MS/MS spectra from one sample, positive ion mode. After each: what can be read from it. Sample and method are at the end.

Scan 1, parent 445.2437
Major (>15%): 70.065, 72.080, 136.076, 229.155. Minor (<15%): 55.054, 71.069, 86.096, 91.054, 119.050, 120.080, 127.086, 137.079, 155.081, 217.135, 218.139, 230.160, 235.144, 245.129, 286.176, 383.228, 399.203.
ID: Low-mass fragments fit 136.076 C8H10NO+, 120.080 C8H10N+, 91.054 C7H7+, 86.096 C5H12N+, 72.080 C4H10N+, 70.065 C4H8N+. Eluted at 602 s.

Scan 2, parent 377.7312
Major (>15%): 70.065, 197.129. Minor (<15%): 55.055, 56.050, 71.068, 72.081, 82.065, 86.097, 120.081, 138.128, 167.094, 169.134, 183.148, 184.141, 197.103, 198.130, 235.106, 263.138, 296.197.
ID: Low-mass fragments fit 169.134 C9H17N2O+, 72.081 C4H10N+, 70.065 C4H8N+. Eluted at 593 s.

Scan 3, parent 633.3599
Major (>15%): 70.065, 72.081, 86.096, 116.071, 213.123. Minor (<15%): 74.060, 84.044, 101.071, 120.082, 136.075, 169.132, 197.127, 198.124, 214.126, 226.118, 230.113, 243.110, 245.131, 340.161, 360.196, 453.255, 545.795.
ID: Low-mass fragments fit 136.075 C8H10NO+, 116.071 C5H10NO2+, 101.071 C4H9N2O+, 84.044 C4H6NO+, 74.060 C3H8NO+, 72.081 C4H10N+, 70.065 C4H8N+. Eluted at 593 s.

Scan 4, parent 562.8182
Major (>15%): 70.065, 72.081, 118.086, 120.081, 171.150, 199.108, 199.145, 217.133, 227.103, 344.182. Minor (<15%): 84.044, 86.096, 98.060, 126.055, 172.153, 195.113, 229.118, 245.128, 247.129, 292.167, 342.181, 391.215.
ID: Low-mass fragments fit 171.150 C9H19N2O+, 126.055 C6H8NO2+, 120.081 C8H10N+, 118.086 C5H12NO2+, 98.060 C5H8NO+, 86.096 C5H12N+, 84.044 C4H6NO+, 72.081 C4H10N+, 70.065 C4H8N+. Eluted at 601 s.

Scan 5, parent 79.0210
Major (>15%): 63.998, 79.021 [precursor]. Minor (<15%): 46.995, 48.974, 61.010 [C2H5S+ loss of H2O], 62.018, 62.990.
ID: Likely Dimethyl sulfoxide, C[S+](C)[O-] (C2H6OS, [M+H]+). Estimated probability 0.78. Eluted at 593 s.
Candidates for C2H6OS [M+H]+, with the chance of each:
- 0.78 Dimethyl sulfoxide, C[S+](C)[O-]
- 0.22 none of these

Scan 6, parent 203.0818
Major (>15%): 89.039 [C7H5+], 185.071 [C11H9N2O+ loss of H2O], 186.056, 203.082 [precursor]. Minor (<15%): 75.019, 84.963, 91.043, 91.051, 92.049 [C6H6N+], 103.055, 105.044 [C6H5N2+ loss of C5H6O2], 130.043, 130.065 [C9H8N+ loss of C2H3NO2], 131.066, 131.080, 140.050, 144.044 [C9H6NO+ loss of C2H5NO], 155.061 [C10H7N2+ loss of CH4O2], 156.069, 159.077, 175.055, 186.079.
ID: [M+H]+ of C11H10N2O2; best candidate, uncertain: Vasicinone, O=c1c2ccccc2nc2n1CCC2O. Estimated probability 0.58. Eluted at 594 s.
Candidates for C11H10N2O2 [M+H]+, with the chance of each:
- 0.58 Vasicinone, O=c1c2ccccc2nc2n1CCC2O
- 0.42 none of these

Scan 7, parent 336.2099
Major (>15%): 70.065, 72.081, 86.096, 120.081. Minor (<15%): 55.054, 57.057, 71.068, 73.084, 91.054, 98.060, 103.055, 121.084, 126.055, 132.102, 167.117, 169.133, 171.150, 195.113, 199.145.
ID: Tentative formulas, best first: C18H30N3OS+ (74% of fragment height). Low-mass fragments fit 171.150 C9H19N2O+, 132.102 C6H14NO2+, 126.055 C6H8NO2+, 120.081 C8H10N+, 103.055 C8H7+, 98.060 C5H8NO+, 86.096 C5H12N+, 72.081 C4H10N+, 70.065 C4H8N+, 55.054 C4H7+. Eluted at 604 s.

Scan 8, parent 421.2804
Major (>15%): 70.065 [C4H8N+], 86.096 [C5H12N+], 165.141, 202.013, 211.147. Minor (<15%): 71.067, 79.028 [C4H3N2+], 115.046, 116.069, 120.068 [C7H8N2+•], 124.010, 125.070, 131.045 [C4H7N2O3+], 136.073, 148.050 [C7H6N3O+], 171.123 [C7H15N4O+], 194.143, 202.152, 223.157 [C13H21NO2+•], 227.061, 230.154 [C15H20NO+], 372.087.
ID: Ion formula probably C22H37N4O4+. Estimated probability 0.57. Eluted at 600 s.

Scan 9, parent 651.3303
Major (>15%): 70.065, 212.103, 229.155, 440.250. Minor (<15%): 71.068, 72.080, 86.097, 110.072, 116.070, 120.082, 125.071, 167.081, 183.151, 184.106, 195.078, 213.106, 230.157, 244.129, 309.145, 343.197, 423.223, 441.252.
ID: Low-mass fragments fit 167.081 C8H11N2O2+, 86.097 C5H12N+, 70.065 C4H8N+. Eluted at 594 s.

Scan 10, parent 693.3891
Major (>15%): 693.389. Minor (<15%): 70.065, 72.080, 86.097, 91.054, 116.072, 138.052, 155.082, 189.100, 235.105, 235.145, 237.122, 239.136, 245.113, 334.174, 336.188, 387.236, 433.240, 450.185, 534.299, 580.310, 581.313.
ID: Low-mass fragments fit 91.054 C7H7+, 86.097 C5H12N+, 72.080 C4H10N+, 70.065 C4H8N+. Eluted at 605 s.

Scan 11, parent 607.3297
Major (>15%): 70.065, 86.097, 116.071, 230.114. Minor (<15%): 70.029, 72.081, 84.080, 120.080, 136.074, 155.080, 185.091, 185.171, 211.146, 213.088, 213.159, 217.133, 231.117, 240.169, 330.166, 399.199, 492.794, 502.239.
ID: Low-mass fragments fit 116.071 C5H10NO2+, 86.097 C5H12N+, 72.081 C4H10N+, 70.065 C4H8N+. Eluted at 595 s.

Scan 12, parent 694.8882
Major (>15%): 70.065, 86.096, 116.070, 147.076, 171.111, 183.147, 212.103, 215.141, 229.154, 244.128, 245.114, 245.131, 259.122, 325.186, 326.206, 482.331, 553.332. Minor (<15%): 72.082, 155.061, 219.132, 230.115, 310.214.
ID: Low-mass fragments fit 147.076 C5H11N2O3+, 86.096 C5H12N+, 70.065 C4H8N+. Eluted at 594 s.

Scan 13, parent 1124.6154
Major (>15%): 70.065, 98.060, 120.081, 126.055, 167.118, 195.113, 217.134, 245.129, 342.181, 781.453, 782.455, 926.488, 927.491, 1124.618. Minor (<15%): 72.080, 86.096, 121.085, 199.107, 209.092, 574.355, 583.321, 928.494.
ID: Low-mass fragments fit 167.118 C9H15N2O+, 126.055 C6H8NO2+, 120.081 C8H10N+, 98.060 C5H8NO+, 86.096 C5H12N+, 72.080 C4H10N+, 70.065 C4H8N+. Eluted at 601 s.

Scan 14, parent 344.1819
Major (>15%): 70.065 [C4H8N+], 86.097 [C5H12N+], 87.100, 93.070 [C7H9+], 120.085, 183.112 [C9H15N2O2+], 199.145, 279.173. Minor (<15%): 55.056, 85.085, 87.024, 95.048 [C4H5N3+•], 98.985, 107.975, 136.977, 140.084, 155.045 [C6H7N2O3+], 169.138, 171.155, 195.110, 229.121 [C13H15N3O+•], 314.186.
ID: Ion formula probably C15H26N3O6+. This scan alone may not settle the call. Estimated probability 0.87. Eluted at 603 s.
Candidates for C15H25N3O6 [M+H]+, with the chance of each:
- 0.08 Pro-Asp-Ile, CCC(C)C(NC(=O)C(CC(=O)O)NC(=O)C1CCCN1)C(=O)O
- 0.08 Val-Pro-Glu, CC(C)C(N)C(=O)N1CCCC1C(=O)NC(CCC(=O)O)C(=O)O
- 0.84 none of these

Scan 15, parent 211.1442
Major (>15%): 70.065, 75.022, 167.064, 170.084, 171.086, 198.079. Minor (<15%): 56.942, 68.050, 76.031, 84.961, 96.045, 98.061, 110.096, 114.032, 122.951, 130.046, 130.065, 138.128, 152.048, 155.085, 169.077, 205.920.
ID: Ion formula probably C11H19N2O2+. May be an in-source fragment. Much of the strong signal is not assigned to this ion. Eluted at 599 s.

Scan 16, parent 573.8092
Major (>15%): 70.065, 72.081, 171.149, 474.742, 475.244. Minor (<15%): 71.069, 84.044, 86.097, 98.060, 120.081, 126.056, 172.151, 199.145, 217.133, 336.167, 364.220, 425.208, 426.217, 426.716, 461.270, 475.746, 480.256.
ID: Low-mass fragments fit 171.149 C9H19N2O+, 120.081 C8H10N+, 98.060 C5H8NO+, 72.081 C4H10N+, 70.065 C4H8N+. Eluted at 603 s.

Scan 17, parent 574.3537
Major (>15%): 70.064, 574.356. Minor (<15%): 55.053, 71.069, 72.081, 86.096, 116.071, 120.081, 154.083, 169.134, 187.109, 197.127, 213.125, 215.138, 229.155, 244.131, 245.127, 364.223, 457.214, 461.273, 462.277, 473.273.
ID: Low-mass fragments fit 169.134 C9H17N2O+, 120.081 C8H10N+, 116.071 C5H10NO2+, 86.096 C5H12N+, 72.081 C4H10N+. Eluted at 597 s.

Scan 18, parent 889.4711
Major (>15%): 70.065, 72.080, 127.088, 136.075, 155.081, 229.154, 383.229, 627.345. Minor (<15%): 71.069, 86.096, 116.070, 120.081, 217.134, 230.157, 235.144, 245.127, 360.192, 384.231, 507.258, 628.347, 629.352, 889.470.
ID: Low-mass fragments fit 155.081 C7H11N2O2+, 136.075 C8H10NO+, 120.081 C8H10N+, 86.096 C5H12N+, 72.080 C4H10N+, 70.065 C4H8N+. Eluted at 600 s.

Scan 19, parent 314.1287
Major (>15%): 154.065 [C11H8N+], 181.076 [C12H9N2+], 182.084 [C12H10N2+•], 314.129 [precursor]. Minor (<15%): 86.096, 115.054, 155.059, 155.073, 183.088.
ID: [M+H]+ of C20H15N3O; best candidate, uncertain: 3-(9H-pyrido[3,4-b]indol-1-ylmethyl)-1,3-dihydroindol-2-one, O=C1Nc2ccccc2C1Cc1nccc2c1[nH]c1ccccc12. Estimated probability 0.66. Eluted at 593 s.
Candidates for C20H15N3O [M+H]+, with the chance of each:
- 0.66 3-(9H-pyrido[3,4-b]indol-1-ylmethyl)-1,3-dihydroindol-2-one, O=C1Nc2ccccc2C1Cc1nccc2c1[nH]c1ccccc12
- 0.34 none of these

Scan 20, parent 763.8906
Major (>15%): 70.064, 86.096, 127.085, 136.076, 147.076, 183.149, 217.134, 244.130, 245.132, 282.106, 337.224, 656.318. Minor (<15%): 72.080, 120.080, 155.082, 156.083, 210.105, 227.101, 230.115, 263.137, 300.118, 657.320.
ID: Low-mass fragments fit 155.082 C7H11N2O2+, 147.076 C5H11N2O3+, 120.080 C8H10N+, 86.096 C5H12N+, 72.080 C4H10N+. Eluted at 596 s.

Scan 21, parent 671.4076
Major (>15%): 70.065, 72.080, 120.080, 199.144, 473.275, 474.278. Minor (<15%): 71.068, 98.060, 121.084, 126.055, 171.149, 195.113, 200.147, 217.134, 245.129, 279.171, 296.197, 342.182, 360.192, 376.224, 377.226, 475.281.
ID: Low-mass fragments fit 171.149 C9H19N2O+, 126.055 C6H8NO2+, 120.080 C8H10N+, 98.060 C5H8NO+, 72.080 C4H10N+, 70.065 C4H8N+. Eluted at 604 s.

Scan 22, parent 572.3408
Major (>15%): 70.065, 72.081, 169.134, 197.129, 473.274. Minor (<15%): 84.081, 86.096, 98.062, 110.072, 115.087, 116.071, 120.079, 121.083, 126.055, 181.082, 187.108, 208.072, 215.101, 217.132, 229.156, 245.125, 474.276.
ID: Low-mass fragments fit 169.134 C9H17N2O+, 126.055 C6H8NO2+, 115.087 C5H11N2O+, 110.072 C5H8N3+, 84.081 C5H10N+, 72.081 C4H10N+, 70.065 C4H8N+. Eluted at 593 s.

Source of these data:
Organism or sample type: Pseudomonas aeruginosa
Mass spectrometer: timsTOF Pro
Material: bacterial cell pellet
Time: grown to OD600 about 2
Medium: LB medium
Method: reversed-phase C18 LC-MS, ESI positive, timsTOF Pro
Extract: methanol
Strain: isolate CH4681
Dataset: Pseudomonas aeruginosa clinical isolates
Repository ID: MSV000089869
